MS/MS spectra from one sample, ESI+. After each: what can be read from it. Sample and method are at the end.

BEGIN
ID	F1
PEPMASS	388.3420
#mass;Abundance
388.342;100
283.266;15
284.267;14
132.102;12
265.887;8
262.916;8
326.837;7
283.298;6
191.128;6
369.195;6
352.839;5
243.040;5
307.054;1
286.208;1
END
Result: Ion formula probably C22H46NO4+. A better scan would help confirm this. Elutes at 365 s.

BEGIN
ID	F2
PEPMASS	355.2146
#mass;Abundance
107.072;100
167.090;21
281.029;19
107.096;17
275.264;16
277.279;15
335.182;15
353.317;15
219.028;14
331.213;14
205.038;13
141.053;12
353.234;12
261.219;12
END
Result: Ion formula probably C16H35O6S+. A better scan would help confirm this. Elutes at 360 s.

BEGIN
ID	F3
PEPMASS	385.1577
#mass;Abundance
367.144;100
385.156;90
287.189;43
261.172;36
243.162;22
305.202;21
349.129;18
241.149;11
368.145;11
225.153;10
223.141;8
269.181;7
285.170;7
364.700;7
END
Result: Mass differences fit H2O to 367.144, SO3 to 305.202. Candidate ion formulas, none certain: C21H25N2O3S+ 0.32. Elutes at 347 s.

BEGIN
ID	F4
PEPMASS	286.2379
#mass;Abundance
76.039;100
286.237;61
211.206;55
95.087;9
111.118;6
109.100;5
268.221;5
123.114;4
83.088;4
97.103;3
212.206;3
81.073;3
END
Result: Mass differences fit C2H5NO2 to 211.206. [M+H]+ of C16H31NO3; probably Gly-C14:0, CCCCCCCCCCCCCC(=O)NCC(=O)O or a near isomer. Class: Carboxylic acids and derivatives. Elutes at 370 s.
Structure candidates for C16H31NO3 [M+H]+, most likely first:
Gly-C14:0, CCCCCCCCCCCCCC(=O)NCC(=O)O, p=0.87
none of these, p=0.13

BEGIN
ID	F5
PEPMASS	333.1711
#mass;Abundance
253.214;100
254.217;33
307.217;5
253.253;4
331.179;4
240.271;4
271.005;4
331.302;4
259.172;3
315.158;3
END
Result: Mass differences fit SO3 to 253.214. [M+Na]+ of C14H30O5S; a weak lead is C12-ae1s (tentative), CCCCCCCCCCCCOCCOS(=O)(=O)O or something close to it. A better scan would help confirm this. Elutes at 349 s.
Structure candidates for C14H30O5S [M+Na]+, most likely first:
C12-ae1s (tentative), CCCCCCCCCCCCOCCOS(=O)(=O)O, p=0.59
none of these, p=0.41

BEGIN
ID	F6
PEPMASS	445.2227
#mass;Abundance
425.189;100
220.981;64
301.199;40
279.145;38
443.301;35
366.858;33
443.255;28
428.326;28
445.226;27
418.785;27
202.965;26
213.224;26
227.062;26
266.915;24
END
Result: The ion is C20H38NaO7S+. A better scan would help confirm this. Much of the strong signal is not assigned to this ion. Elutes at 378 s.

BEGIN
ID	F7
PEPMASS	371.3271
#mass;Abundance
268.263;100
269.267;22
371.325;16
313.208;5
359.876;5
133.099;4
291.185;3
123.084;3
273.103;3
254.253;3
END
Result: Ion formula probably C21H43N2O3+. A better scan would help confirm this. Elutes at 317 s.

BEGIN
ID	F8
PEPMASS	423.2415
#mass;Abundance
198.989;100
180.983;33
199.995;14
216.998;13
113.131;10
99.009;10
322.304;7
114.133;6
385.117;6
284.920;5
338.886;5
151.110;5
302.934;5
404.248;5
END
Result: Tentatively Docusate, CCCCC(CC)COC(=O)CC(C(=O)OCC(CC)CCCC)S(=O)(=O)O (C20H38O7S, [M+H]+). Class: Fatty Acyls. A better scan would help confirm this. Elutes at 372 s.
Structure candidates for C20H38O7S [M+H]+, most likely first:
Docusate, CCCCC(CC)COC(=O)CC(C(=O)OCC(CC)CCCC)S(=O)(=O)O, p=0.53
1,4-dioctoxy-1,4-dioxobutane-2-sulfonic acid, CCCCCCCCOC(=O)CC(C(=O)OCCCCCCCC)S(=O)(=O)O, p=0.06
none of these, p=0.41

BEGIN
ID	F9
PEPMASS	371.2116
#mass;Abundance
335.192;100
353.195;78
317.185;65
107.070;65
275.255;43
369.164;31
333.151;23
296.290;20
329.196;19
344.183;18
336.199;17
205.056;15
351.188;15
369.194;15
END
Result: Mass differences fit 2 H2O to 335.192. Small ions: 107.070 C4H11O3+. Elutes at 356 s.

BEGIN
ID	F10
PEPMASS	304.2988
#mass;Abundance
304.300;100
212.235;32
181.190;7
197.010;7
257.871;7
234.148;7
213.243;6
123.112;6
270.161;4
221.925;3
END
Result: The ion is C21H38N+. A better scan would help confirm this. Elutes at 343 s.

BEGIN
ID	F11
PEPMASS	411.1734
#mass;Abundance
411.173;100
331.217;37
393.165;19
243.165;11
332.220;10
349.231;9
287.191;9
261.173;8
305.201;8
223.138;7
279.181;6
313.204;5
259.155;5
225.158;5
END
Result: Mass differences fit H2O to 393.165, SO3 to 331.217. Candidate ion formulas, none certain: C23H27N2O3S+ 0.35. Elutes at 357 s.

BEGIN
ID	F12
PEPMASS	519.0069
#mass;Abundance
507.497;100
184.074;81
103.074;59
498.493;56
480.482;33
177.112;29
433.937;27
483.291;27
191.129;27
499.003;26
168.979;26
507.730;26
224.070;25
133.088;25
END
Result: Mass differences fit HF to 499.003. Elutes at 337 s.

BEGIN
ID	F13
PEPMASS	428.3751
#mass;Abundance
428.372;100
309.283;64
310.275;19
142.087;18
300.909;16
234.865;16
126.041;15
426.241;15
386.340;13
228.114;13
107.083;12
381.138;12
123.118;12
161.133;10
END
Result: The ion is C25H50NO4+. A better scan would help confirm this. Elutes at 381 s.

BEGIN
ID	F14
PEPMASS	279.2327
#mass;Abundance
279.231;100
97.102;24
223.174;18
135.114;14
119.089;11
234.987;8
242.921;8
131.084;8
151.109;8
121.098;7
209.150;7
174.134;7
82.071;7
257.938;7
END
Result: Ion formula probably C18H31O2+. Elutes at 353 s.

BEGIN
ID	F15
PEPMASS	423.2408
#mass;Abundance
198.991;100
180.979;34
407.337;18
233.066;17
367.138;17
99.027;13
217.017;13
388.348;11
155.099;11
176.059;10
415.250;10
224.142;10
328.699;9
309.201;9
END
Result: Tentatively Docusate, CCCCC(CC)COC(=O)CC(C(=O)OCC(CC)CCCC)S(=O)(=O)O (C20H38O7S, [M+H]+). Class: Fatty Acyls. Elutes at 376 s.
Structure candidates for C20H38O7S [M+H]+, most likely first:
Docusate, CCCCC(CC)COC(=O)CC(C(=O)OCC(CC)CCCC)S(=O)(=O)O, p=0.57
1,4-dioctoxy-1,4-dioxobutane-2-sulfonic acid, CCCCCCCCOC(=O)CC(C(=O)OCCCCCCCC)S(=O)(=O)O, p=0.09
none of these, p=0.34

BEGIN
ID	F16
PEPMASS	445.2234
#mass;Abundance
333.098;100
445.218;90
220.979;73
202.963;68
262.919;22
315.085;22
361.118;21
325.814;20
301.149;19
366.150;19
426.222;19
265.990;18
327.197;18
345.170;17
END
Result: Tentatively Docusate, CCCCC(CC)COC(=O)CC(C(=O)OCC(CC)CCCC)S(=O)(=O)O (C20H38O7S, [M+Na]+). Elutes at 376 s.

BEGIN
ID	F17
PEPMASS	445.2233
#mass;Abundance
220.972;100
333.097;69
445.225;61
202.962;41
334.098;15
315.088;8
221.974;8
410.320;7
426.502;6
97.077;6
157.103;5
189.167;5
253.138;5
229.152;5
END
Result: Tentatively Docusate, CCCCC(CC)COC(=O)CC(C(=O)OCC(CC)CCCC)S(=O)(=O)O (C20H38O7S, [M+Na]+). Class: Fatty Acyls. Elutes at 374 s.
Structure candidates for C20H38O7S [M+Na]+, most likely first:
Docusate, CCCCC(CC)COC(=O)CC(C(=O)OCC(CC)CCCC)S(=O)(=O)O, p=0.62
CCC(C)CC(C)(C)OC(=O)CC(C(=O)OC(C)(C)CC(C)CC)S(=O)(=O)O, p=0.05
CCCCCC(C)(C)OC(=O)CC(C(=O)OC(C)(C)CCCCC)S(=O)(=O)O, p=0.04
CCCC(C)C(CC)OC(=O)CC(C(=O)OC(CC)C(C)CCC)S(=O)(=O)O, p=0.03
none of these, p=0.26

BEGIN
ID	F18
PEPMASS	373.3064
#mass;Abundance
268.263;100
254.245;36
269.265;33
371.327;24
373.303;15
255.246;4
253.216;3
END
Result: [M+H]+ of C20H40N2O4; probably CCCCCCCCCCCCCC(=O)NCCN(CCO)CC(=O)O or a near isomer. Class: Carboxylic acids and derivatives. A better scan would help confirm this. Elutes at 313 s.
Structure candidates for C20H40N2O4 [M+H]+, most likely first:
CCCCCCCCCCCCCC(=O)NCCN(CCO)CC(=O)O, p=0.76
none of these, p=0.24

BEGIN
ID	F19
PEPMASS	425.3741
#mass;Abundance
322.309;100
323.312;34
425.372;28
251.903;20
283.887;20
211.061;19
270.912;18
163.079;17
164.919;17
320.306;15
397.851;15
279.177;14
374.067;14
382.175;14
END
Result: Ion formula probably C25H49N2O3+. Much of the strong signal is not assigned to this ion. Elutes at 363 s.

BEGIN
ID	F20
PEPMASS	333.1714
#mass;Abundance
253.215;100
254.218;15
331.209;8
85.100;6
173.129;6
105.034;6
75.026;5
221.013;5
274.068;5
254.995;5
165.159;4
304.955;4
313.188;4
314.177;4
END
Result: Mass differences fit SO3 to 253.215. Main product ions: 253.215 C14H30NaO2+, 85.100 C6H13+. [M+Na]+ of C14H30O5S; a weak lead is C12-ae1s (tentative), CCCCCCCCCCCCOCCOS(=O)(=O)O or something close to it. Class: Organic sulfuric acids and derivatives. Elutes at 348 s.
Structure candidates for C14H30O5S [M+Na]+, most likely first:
C12-ae1s (tentative), CCCCCCCCCCCCOCCOS(=O)(=O)O, p=0.61
none of these, p=0.39

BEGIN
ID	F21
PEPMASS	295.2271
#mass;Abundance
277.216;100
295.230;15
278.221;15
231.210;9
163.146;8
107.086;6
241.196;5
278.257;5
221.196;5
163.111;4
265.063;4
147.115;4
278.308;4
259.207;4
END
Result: Mass differences fit H2O to 277.216. C18H31O3+; most likely C18H30O3 as [M+H]+. No structure assigned. Elutes at 372 s.

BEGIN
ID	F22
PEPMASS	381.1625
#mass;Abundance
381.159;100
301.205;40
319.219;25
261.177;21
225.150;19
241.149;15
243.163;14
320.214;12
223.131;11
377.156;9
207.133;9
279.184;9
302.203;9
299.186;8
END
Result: Mass differences fit SO3 to 301.205. Elutes at 363 s.

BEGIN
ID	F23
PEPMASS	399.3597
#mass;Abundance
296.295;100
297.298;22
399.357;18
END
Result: [M+H]+ of C23H46N2O3; probably pendecamaine, CCCCCCCCCCCCCCCC(=O)NCCC[N+](C)(C)CC(=O)[O-] or a near isomer. Class: Carboxylic acids and derivatives. Elutes at 349 s.
Structure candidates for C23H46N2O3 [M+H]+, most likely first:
pendecamaine, CCCCCCCCCCCCCCCC(=O)NCCC[N+](C)(C)CC(=O)[O-], p=0.80
none of these, p=0.20

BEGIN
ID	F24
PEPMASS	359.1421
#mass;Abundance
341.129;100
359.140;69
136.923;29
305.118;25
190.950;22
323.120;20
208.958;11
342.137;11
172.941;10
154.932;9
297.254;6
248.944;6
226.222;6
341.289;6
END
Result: Mass differences fit H2O to 341.129, 2 H2O to 323.120. Candidate ion formulas, none certain: C19H23N2O3S+ 0.27. Elutes at 324 s.

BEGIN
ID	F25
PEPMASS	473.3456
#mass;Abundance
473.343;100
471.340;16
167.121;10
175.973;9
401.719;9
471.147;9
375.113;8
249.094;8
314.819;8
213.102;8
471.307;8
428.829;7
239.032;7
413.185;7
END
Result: Ion formula probably C24H50NaO7+. Another ion of the same compound would help confirm this. Elutes at 379 s.

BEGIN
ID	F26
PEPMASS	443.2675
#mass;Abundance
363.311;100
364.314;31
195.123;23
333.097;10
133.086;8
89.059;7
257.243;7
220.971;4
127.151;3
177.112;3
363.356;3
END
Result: Mass differences fit SO3 to 363.311. [M+H]+ of C20H42O8S; a weak lead is CCCCCCCCCCCCOCCOCCOCCOCCOS(=O)(=O)O or something close to it. A better scan would help confirm this. Elutes at 370 s.
Structure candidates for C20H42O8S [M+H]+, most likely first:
CCCCCCCCCCCCOCCOCCOCCOCCOS(=O)(=O)O, p=0.53
none of these, p=0.47

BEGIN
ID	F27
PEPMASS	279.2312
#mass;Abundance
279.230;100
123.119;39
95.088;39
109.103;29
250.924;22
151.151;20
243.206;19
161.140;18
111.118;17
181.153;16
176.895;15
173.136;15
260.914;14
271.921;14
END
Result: Ion formula probably C18H31O2+. A better scan would help confirm this. Much of the strong signal is not assigned to this ion. Elutes at 352 s.

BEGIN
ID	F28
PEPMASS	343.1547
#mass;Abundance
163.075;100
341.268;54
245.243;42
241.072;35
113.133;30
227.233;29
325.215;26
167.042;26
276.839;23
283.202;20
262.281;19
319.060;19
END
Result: The ion is C20H23O5+. A better scan would help confirm this. Much of the strong signal is not assigned to this ion. Elutes at 358 s.

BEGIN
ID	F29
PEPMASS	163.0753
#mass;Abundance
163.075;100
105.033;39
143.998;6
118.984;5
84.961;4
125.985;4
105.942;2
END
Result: C10H11O2+; most likely C10H10O2 as [M+H]+. No structure assigned. Elutes at 369 s.
Structure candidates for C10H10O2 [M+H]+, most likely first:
1-(7-methoxycyclohepta-1,3,4,6-tetraen-1-yl)ethanone, COC1=CC=C=CC=C1C(C)=O, p=0.20
Benzoylacetone, CC(=O)CC(=O)c1ccccc1, p=0.10
Allyl benzoate, C=CCOC(=O)c1ccccc1, p=0.07
none of these, p=0.63

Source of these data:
Source: Homo sapiens
Instrument: maXis
Preparation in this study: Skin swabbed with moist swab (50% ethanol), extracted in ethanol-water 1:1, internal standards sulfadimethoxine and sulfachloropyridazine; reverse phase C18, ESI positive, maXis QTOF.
Method: C18 reverse phase, ESI positive, maXis
Material: facial skin swab
Extract: ethanol-water 1:1
Clinical group: healthy
Study: Shiseido skin samples
Keywords: skin, beauty products
MassIVE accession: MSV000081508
